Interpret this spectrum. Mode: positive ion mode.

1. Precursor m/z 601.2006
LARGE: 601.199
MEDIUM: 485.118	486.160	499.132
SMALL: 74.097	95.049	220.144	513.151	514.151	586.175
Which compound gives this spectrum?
By mass alone: 95.049 C6H7O+. Formula: undetermined. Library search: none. RT 443 s.

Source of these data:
Source given for the study: environmental samples
MS platform: Q Exactive HF
Preparation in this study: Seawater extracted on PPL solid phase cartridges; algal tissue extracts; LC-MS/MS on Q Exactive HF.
Sample: water position: Benthos; setting: kelp forest site 1; material: seawater dissolved organic matter; extract: PPL solid phase extraction
Study: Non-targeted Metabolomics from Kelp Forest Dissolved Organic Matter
Keywords: Dissolved Organic Matter, DOM, Metabolomics, Kelp, Algae
MassIVE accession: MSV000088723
